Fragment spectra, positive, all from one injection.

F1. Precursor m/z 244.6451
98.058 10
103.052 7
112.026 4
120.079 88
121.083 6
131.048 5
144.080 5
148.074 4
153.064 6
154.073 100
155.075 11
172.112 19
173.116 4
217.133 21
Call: No annotation. Elutes at 4.3 min.

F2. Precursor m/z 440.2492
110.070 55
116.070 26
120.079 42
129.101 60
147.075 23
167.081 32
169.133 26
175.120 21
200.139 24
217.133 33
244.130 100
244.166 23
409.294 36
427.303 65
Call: Likely formula C20H33N5O6 ([M+H]+, ion C20H34N5O6+). This scan alone may not settle the call. Elutes at 4.5 min.
Structure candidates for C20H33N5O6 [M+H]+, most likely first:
CC(C)C(NC(=O)C1CCCN1)C(=O)N1CCCC1C(=O)NC(CCC(N)=O)C(=O)O (in silico), p=19%
something else, p=81%
Peak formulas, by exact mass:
110.070: C5H8N3+
116.070: C5H10NO2+
120.079: C8H10N+
129.101: C6H13N2O+
147.075: C5H11N2O3+
169.133: C9H17N2O+
244.130: C13H16N4O+•
244.166: C14H20N4+•

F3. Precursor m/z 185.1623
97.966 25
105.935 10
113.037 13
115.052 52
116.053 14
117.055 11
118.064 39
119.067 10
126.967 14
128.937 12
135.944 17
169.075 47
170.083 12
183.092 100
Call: No confident match or formula. Elutes at 4.5 min.

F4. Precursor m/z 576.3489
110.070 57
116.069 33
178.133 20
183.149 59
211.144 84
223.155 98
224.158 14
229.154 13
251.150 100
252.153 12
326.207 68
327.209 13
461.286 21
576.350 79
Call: By mass alone: 116.069 C5H10NO2+. Elutes at 4.6 min.

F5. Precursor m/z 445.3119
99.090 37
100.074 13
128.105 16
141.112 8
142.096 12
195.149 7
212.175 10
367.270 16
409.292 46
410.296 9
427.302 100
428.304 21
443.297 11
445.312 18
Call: Ion formula probably C20H41N6O5+. This ion alone may not settle the call. Elutes at 4.8 min.

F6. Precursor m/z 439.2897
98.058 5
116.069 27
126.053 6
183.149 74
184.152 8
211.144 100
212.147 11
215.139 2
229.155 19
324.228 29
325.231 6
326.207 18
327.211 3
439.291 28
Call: Ion formula C22H39N4O5+; adduct and structure open. This scan alone may not settle the call. Elutes at 5.0 min.

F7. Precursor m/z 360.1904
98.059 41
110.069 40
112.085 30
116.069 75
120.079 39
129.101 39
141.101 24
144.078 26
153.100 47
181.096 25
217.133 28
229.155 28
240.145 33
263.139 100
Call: Likely formula C19H25N3O4 ([M+H]+, ion C19H26N3O4+). This scan alone may not settle the call. Elutes at 5.2 min.
Structure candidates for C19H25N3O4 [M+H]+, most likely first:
Pro-Pro-Phe, O=C(O)C(Cc1ccccc1)NC(=O)C1CCCN1C(=O)C1CCCN1, p=25%
Pro-Phe-Pro, O=C(NC(Cc1ccccc1)C(=O)N1CCCC1C(=O)O)C1CCCN1, p=6%
Phe-Pro-Pro, NC(Cc1ccccc1)C(=O)N1CCCC1C(=O)N1CCCC1C(=O)O, p=4%
something else, p=65%
Peak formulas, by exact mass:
98.059: C5H8NO+
112.085: C5H10N3+
116.069: C5H10NO2+
120.079: C8H10N+
129.101: C6H13N2O+
141.101: C7H13N2O+
153.100: C8H13N2O+
181.096: C9H13N2O2+ (loss of C10H13NO2)
229.155: C14H19N3+•
240.145: C12H20N2O3+•
263.139: C17H17N3+•

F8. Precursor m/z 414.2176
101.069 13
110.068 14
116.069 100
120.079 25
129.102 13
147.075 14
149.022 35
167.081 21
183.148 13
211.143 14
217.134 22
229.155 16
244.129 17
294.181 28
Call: By mass alone: 147.075 C5H11N2O3+, 116.069 C5H10NO2+. Elutes at 5.7 min.

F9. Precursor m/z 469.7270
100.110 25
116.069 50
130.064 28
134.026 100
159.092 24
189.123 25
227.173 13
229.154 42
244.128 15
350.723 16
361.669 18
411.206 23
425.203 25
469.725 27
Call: By mass alone: 130.064 C9H8N+, 116.069 C5H10NO2+. Possible markers: 130.064 (indole methylene). Elutes at 6.2 min.

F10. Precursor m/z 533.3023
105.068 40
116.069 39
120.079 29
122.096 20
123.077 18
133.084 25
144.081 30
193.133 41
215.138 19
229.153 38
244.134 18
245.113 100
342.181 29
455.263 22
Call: By mass alone: 122.096 C8H12N+, 120.079 C8H10N+, 116.069 C5H10NO2+. Possible markers: 120.079 (phenylalanine immonium). Elutes at 7.0 min.

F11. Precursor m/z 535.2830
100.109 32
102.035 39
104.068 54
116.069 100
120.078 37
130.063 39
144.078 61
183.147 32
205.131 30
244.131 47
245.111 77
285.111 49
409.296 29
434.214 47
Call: By mass alone: 116.069 C5H10NO2+. Elutes at 7.2 min.

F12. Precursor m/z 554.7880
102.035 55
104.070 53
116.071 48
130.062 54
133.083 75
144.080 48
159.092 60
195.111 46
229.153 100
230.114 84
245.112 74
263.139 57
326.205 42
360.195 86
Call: By mass alone: 144.080 C10H10N+, 104.070 C4H10NO2+. Elutes at 7.2 min.

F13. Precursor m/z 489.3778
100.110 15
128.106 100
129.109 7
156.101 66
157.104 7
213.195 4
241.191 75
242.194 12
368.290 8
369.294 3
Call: By mass alone: 156.101 C8H14NO2+, 128.106 C7H14NO+. Elutes at 7.8 min.

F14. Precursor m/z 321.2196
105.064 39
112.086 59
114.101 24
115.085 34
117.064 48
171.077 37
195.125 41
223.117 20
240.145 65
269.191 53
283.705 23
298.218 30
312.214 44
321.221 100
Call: By mass alone: 115.085 C5H11N2O+, 114.101 C5H12N3+, 112.086 C5H10N3+. Elutes at 8.0 min.

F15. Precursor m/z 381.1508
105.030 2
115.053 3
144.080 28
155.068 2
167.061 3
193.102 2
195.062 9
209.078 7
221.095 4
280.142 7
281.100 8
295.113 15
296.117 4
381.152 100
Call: By mass alone: 144.080 C10H10N+, 115.053 C9H7+. Elutes at 8.0 min.

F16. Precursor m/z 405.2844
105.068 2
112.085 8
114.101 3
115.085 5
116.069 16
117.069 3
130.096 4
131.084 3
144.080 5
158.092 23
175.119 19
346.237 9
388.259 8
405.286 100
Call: Formula candidates: C22H37N4O3+ (score 0.91, explains 59%). The first would be C22H36N4O3 as [M+H]+. Under C22H37N4O3+: assigned ions: 144.080 C10H10N+, 131.084 C10H11+, 130.096 C5H12N3O+, 117.069 C9H9+, 116.069 C5H10NO2+, 115.085 C5H11N2O+, 114.101 C5H12N3+, 112.085 C5H10N3+, 105.068 C8H9+. Elutes at 8.1 min.

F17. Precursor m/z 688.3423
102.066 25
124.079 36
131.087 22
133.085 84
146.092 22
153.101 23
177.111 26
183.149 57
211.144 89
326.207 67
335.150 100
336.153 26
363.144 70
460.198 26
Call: By mass alone: 153.101 C8H13N2O+, 133.085 C6H13O3+. Possible markers: 133.085 (polyethylene glycol unit). Elutes at 8.2 min.

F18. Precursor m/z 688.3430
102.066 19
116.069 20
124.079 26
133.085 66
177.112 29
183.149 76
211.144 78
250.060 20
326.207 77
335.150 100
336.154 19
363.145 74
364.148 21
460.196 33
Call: By mass alone: 133.085 C6H13O3+. Possible markers: 133.085 (polyethylene glycol unit). Elutes at 8.3 min.

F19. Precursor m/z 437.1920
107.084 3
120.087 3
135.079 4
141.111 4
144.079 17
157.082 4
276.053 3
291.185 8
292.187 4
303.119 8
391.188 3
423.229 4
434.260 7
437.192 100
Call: Ion formula probably C24H30NaO6+. This scan alone may not settle the call. Elutes at 8.6 min.

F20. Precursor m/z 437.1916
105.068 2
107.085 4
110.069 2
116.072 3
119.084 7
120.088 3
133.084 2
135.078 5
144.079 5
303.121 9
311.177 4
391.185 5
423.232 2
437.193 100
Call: Losses from the precursor: CH2O2 to 391.185. By mass alone: 144.079 C10H10N+, 119.084 C9H11+, 107.085 C8H11+. Elutes at 8.7 min.

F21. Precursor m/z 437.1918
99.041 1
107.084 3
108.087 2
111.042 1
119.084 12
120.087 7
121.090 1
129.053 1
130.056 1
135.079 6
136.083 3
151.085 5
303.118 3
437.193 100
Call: By mass alone: 151.085 C8H11N2O+, 135.079 C9H11O+, 129.053 C6H9O3+. Elutes at 8.7 min.

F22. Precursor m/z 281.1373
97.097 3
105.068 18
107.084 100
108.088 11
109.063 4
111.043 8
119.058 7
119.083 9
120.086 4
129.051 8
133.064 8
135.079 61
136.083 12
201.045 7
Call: Ion formula C15H21O5+; adduct and structure open. This scan alone may not settle the call. Elutes at 8.8 min.
Peak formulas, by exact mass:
107.084: C8H11+ (loss of C7H10O5)
109.063: C7H9O+ (loss of C8H12O4)
111.043: C6H7O2+ (loss of C9H14O3)
133.064: C9H9O+ (loss of C6H12O4)
135.079: C9H11O+ (loss of C6H10O4)

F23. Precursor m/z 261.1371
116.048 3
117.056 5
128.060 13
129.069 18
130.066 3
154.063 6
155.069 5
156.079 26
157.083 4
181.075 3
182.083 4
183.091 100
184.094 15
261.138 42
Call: Ion formula C18H17N2+; adduct and structure open. This scan alone may not settle the call. Elutes at 9.0 min.

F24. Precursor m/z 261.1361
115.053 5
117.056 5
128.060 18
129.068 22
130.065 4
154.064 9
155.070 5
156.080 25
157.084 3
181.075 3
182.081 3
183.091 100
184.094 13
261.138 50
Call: By mass alone: 156.080 C11H10N+, 129.068 C10H9+. Elutes at 9.0 min.

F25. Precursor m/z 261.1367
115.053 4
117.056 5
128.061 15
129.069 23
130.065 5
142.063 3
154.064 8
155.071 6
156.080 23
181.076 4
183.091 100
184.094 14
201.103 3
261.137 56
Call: Ion formula C18H17N2+; adduct and structure open. Elutes at 9.0 min.

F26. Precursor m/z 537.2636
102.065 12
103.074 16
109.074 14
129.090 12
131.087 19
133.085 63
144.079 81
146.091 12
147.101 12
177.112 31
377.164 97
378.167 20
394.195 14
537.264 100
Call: By mass alone: 146.091 C5H12N3O2+, 133.085 C6H13O3+, 129.090 C7H13O2+, 102.065 C3H8N3O+. Possible markers: 133.085 (polyethylene glycol unit). Elutes at 9.0 min.

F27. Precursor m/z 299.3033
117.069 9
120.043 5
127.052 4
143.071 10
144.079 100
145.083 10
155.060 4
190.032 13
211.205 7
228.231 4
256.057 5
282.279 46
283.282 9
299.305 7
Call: Not annotated. Elutes at 9.3 min.

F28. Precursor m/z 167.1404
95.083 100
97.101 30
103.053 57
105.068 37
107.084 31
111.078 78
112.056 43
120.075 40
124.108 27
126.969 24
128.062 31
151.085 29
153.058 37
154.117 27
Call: Losses from the precursor: C4H8 to 111.078. By mass alone: 107.084 C8H11+, 97.101 C7H13+. Elutes at 9.3 min.

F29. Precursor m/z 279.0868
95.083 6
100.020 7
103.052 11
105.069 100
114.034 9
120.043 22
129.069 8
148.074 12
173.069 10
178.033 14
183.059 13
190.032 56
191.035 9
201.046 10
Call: By mass alone: 129.069 C10H9+, 105.069 C8H9+. Elutes at 9.4 min.

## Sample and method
Organism: Xenorhabdus
MS platform: impact
Study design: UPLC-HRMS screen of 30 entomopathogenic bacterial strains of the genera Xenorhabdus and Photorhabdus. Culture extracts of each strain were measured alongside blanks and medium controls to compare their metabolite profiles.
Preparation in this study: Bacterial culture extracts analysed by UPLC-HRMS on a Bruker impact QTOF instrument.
Data set: Xenorhabdus Photorhabdus GoetheUni
Tags: Xenorhabdus, Photorhabus
